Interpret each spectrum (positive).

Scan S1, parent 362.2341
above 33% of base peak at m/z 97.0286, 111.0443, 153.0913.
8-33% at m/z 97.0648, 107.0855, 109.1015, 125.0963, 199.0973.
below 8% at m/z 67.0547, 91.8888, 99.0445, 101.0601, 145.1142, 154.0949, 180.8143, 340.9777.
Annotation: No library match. Candidate ion formulas, none certain: C21H32NO4+, score 0.55. If C21H32NO4+: fragments: 199.0973 C10H15O4+, 153.0913 C9H13O2+, 125.0963 C8H13O+, 111.0443 C6H7O2+, 109.1015 C8H13+, 107.0855 C8H11+, 101.0601 C5H9O2+, 99.0445 C5H7O2+, 97.0648 C6H9O+, 97.0286 C5H5O2+, 67.0547 C5H7+. Retention 5.5 min.

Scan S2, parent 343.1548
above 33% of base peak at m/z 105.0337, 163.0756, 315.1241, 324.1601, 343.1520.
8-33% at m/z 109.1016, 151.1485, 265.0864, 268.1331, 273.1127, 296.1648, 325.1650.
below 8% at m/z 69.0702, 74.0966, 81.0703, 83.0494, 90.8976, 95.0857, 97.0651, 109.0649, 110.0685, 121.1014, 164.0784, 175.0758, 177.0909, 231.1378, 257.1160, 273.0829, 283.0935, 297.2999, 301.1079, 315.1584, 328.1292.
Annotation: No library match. Formula: undetermined. Neutral losses: C2H4 to 315.1241. Fragments with one fitting formula: 109.1016 C8H13+, 97.0651 C6H9O+, 95.0857 C7H11+, 74.0966 C4H12N+. Retention 5.7 min.

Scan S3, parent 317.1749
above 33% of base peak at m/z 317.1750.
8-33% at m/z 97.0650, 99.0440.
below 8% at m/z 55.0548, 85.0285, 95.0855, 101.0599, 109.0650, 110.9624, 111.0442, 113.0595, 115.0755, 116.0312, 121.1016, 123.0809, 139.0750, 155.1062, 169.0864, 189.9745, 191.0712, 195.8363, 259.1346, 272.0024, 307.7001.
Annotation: Best ion formula, uncertain: C19H25O4+. Retention 5.6 min.
Peaks:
55.0548 C4H7+
85.0285 C4H5O2+
95.0855 C7H11+
97.0650 C6H9O+
99.0440 C5H7O2+
101.0599 C5H9O2+
109.0650 C7H9O+
111.0442 C6H7O2+
113.0595 C6H9O2+
115.0755 C6H11O2+
121.1016 C9H13+
139.0750 C8H11O2+
155.1062 C9H15O2+
169.0864 C9H13O3+
191.0712 C11H11O3+
317.1750 precursor
Structure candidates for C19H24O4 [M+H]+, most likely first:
CC12CCC(=O)C=C1CCC1C2CCC2(C)C(=O)C(=O)CC12O, p=0.09
CC12CCC3C(CC(=O)C4=CC(=O)CCC43C)C1CC(O)C2=O, p=0.06
CC12CC(=O)C3C(CCC4=CC(=O)CCC43C)C1CC(O)C2=O, p=0.05
CC12CCC(=O)C=C1CCC1C2C(=O)CC2(C)C(O)C(=O)CC12, p=0.04
something else, p=0.76

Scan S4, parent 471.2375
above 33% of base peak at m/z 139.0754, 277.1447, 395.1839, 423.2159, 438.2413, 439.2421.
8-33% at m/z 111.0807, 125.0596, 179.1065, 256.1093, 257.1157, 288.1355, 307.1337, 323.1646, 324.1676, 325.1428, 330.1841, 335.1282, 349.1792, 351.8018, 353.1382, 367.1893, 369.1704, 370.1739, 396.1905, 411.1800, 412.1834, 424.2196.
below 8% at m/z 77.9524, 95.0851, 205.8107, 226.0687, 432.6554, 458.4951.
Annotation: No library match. Formula: undetermined. Fragments with one fitting formula: 125.0596 C7H9O2+, 111.0807 C7H11O+, 95.0851 C7H11+. Retention 5.6 min.

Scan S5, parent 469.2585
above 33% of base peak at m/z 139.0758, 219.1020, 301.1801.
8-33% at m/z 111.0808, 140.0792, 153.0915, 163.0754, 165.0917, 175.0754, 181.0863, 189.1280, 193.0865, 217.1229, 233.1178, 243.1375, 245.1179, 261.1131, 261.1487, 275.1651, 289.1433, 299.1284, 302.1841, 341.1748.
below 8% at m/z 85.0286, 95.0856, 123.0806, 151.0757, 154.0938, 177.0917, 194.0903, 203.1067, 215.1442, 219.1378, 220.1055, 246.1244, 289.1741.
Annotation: Ion C28H37O6+, likely [M+H]+ of C28H36O6; structure open. This scan alone may not settle the call. Retention 5.7 min.
Peaks:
85.0286 C4H5O2+
95.0856 C7H11+
111.0808 C7H11O+
139.0758 C8H11O2+
151.0757 C9H11O2+
153.0915 C9H13O2+
163.0754 C10H11O2+
165.0917 C10H13O2+
175.0754 C11H11O2+
177.0917 C11H13O2+
181.0863 C10H13O3+
189.1280 C13H17O+
193.0865 C11H13O3+
203.1067 C13H15O2+
215.1442 C15H19O+
217.1229 C14H17O2+
219.1020 C13H15O3+
219.1378 C14H19O2+
233.1178 C14H17O3+
243.1375 C16H19O2+
245.1179 C15H17O3+
261.1131 C15H17O4+
261.1487 C16H21O3+
275.1651 C17H23O3+
289.1433 C17H21O4+
299.1284 C18H19O4+
301.1801 C19H25O3+
341.1748 C21H25O4+

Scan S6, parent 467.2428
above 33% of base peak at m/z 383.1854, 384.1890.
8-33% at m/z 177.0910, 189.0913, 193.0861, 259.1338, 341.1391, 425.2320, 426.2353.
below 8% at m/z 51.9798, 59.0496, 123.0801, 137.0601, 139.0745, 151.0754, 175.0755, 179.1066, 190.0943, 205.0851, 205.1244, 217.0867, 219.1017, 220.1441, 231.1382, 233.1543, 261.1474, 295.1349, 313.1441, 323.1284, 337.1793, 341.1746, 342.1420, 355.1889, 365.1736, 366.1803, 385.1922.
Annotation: Best ion formula, uncertain: C28H35O6+. This scan alone may not settle the call. Retention 5.6 min.
Peaks:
137.0601 C8H9O2+
175.0755 C11H11O2+
177.0910 C11H13O2+
179.1066 C11H15O2+
189.0913 C12H13O2+
193.0861 C11H13O3+
217.0867 C13H13O3+
231.1382 C15H19O2+
259.1338 C16H19O3+
323.1284 C20H19O4+
337.1793 C22H25O3+
341.1391 C20H21O5+
341.1746 C21H25O4+
383.1854 C23H27O5+ loss of C5H8O
425.2320 C26H33O5+ loss of C2H2O

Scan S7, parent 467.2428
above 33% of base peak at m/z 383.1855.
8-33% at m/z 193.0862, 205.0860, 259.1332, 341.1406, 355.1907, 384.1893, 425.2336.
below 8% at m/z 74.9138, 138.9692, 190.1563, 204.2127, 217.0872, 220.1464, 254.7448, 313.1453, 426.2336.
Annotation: Best ion formula, uncertain: C28H35O6+. Retention 5.5 min.
Peaks:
193.0862 C11H13O3+
205.0860 C12H13O3+
217.0872 C13H13O3+
259.1332 C16H19O3+
313.1453 C19H21O4+
355.1907 C22H27O4+
383.1855 C23H27O5+ loss of C5H8O
425.2336 C26H33O5+ loss of C2H2O

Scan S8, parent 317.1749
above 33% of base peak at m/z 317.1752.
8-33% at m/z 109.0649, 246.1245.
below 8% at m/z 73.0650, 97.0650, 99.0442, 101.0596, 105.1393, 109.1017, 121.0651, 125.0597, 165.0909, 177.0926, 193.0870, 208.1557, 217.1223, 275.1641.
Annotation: Ion C19H25O4+, likely [M+H]+ of C19H24O4; structure open. Retention 5.7 min.
Peaks:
73.0650 C4H9O+
97.0650 C6H9O+
99.0442 C5H7O2+
101.0596 C5H9O2+
109.0649 C7H9O+
109.1017 C8H13+
121.0651 C8H9O+
125.0597 C7H9O2+
165.0909 C10H13O2+
193.0870 C11H13O3+
217.1223 C14H17O2+
275.1641 C17H23O3+ loss of C2H2O
317.1752 precursor

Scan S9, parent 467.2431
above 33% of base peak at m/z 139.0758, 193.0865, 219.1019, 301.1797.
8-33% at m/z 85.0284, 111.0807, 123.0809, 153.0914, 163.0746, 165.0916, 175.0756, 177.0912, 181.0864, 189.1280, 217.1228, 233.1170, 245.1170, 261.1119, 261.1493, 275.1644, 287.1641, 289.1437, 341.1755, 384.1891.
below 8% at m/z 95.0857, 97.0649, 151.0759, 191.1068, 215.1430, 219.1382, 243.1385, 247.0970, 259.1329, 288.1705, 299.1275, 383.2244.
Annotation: Best ion formula, uncertain: C28H35O6+. Retention 5.6 min.
Peaks:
85.0284 C4H5O2+
95.0857 C7H11+
97.0649 C6H9O+
111.0807 C7H11O+
139.0758 C8H11O2+
151.0759 C9H11O2+
153.0914 C9H13O2+
165.0916 C10H13O2+
175.0756 C11H11O2+
177.0912 C11H13O2+
181.0864 C10H13O3+
189.1280 C13H17O+
191.1068 C12H15O2+
193.0865 C11H13O3+
215.1430 C15H19O+
217.1228 C14H17O2+
219.1019 C13H15O3+
219.1382 C14H19O2+
233.1170 C14H17O3+
243.1385 C16H19O2+
245.1170 C15H17O3+
247.0970 C14H15O4+
259.1329 C16H19O3+
261.1119 C15H17O4+
261.1493 C16H21O3+
275.1644 C17H23O3+
287.1641 C18H23O3+
289.1437 C17H21O4+
299.1275 C18H19O4+
301.1797 C19H25O3+
341.1755 C21H25O4+

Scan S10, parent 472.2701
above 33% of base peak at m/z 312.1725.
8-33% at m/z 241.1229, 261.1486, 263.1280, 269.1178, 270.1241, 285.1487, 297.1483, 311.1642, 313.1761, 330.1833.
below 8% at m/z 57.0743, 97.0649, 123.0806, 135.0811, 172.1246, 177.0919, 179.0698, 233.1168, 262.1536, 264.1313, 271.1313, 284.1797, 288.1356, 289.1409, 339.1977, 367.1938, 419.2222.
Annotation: Ion C27H38NO6+, likely [M+NH4]+ of C27H34O6; structure open. Retention 5.5 min.
Peaks:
177.0919 C11H13O2+
179.0698 C10H11O3+
233.1168 C14H17O3+
241.1229 C16H17O2+
261.1486 C16H21O3+
263.1280 C15H19O4+
269.1178 C17H17O3+
285.1487 C18H21O3+
297.1483 C19H21O3+
311.1642 C20H23O3+
312.1725 C20H24O3+•
330.1833 C20H26O4+•

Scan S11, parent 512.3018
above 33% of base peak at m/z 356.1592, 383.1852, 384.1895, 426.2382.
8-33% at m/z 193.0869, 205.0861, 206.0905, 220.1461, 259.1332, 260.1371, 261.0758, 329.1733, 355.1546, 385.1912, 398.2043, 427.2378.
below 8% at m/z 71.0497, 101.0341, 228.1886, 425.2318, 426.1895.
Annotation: Best ion formula, uncertain: C30H42NO6+. This scan alone may not settle the call. Retention 5.5 min.

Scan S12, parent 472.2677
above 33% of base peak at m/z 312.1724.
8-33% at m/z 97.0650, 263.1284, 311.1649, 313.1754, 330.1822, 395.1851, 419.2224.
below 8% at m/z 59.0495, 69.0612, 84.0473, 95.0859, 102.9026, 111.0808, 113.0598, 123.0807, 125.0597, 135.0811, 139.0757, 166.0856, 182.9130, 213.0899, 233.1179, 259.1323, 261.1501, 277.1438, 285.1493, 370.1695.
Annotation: Ion C27H38NO6+, likely [M+NH4]+ of C27H34O6; structure open. This scan alone may not settle the call. Retention 5.5 min.
Peaks:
59.0495 C3H7O+
95.0859 C7H11+
97.0650 C6H9O+
111.0808 C7H11O+
113.0598 C6H9O2+
125.0597 C7H9O2+
135.0811 C9H11O+
139.0757 C8H11O2+
233.1179 C14H17O3+
261.1501 C16H21O3+
263.1284 C15H19O4+
277.1438 C16H21O4+
285.1493 C18H21O3+
311.1649 C20H23O3+
312.1724 C20H24O3+•
330.1822 C20H26O4+•
395.1851 C24H27O5+ loss of C3H11NO
419.2224 C27H31O4+ loss of 2 H2O + NH3

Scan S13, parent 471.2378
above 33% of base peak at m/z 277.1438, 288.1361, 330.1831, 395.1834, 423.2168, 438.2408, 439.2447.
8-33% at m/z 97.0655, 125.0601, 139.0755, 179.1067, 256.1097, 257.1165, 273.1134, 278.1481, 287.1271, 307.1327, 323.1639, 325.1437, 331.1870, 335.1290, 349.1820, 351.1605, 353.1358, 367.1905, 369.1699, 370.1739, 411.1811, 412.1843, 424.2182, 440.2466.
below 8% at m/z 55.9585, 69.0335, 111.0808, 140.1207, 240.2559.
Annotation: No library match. Formula: undetermined. Fragments with one fitting formula: 125.0601 C7H9O2+, 111.0808 C7H11O+, 97.0655 C6H9O+, 69.0335 C4H5O+. Retention 5.6 min.

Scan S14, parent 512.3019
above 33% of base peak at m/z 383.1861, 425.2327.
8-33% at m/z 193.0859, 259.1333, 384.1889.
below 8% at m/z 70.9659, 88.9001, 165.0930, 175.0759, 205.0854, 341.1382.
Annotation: Best ion formula, uncertain: C30H42NO6+. This scan alone may not settle the call. Retention 5.6 min.
Peaks:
175.0759 C11H11O2+
193.0859 C11H13O3+
205.0854 C12H13O3+
259.1333 C16H19O3+
341.1382 C20H21O5+
383.1861 C23H27O5+
425.2327 C26H33O5+ loss of C4H9NO

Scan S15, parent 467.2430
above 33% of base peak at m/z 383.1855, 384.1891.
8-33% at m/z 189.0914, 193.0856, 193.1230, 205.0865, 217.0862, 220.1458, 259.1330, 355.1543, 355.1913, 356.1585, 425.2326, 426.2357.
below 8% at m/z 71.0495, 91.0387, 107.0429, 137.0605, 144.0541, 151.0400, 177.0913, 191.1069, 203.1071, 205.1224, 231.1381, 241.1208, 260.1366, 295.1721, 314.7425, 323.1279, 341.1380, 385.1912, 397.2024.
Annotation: Best ion formula, uncertain: C28H35O6+. Retention 5.5 min.
Peaks:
137.0605 C8H9O2+
177.0913 C11H13O2+
189.0914 C12H13O2+
191.1069 C12H15O2+
193.0856 C11H13O3+
193.1230 C12H17O2+
203.1071 C13H15O2+
205.0865 C12H13O3+
205.1224 C13H17O2+
217.0862 C13H13O3+
220.1458 C14H20O2+•
231.1381 C15H19O2+
259.1330 C16H19O3+
341.1380 C20H21O5+
355.1543 C21H23O5+
355.1913 C22H27O4+
383.1855 C23H27O5+ loss of C5H8O
397.2024 C24H29O5+ loss of C4H6O
425.2326 C26H33O5+ loss of C2H2O

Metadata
Organism or sample type: Homo sapiens
MS platform: Q Exactive
Material: tooth crown (enamel and dentin)
Method: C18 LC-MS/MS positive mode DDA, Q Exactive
Treatment: peroxymonosulfate bleaching
Study: phase 3 300 human teeth samples
Tags: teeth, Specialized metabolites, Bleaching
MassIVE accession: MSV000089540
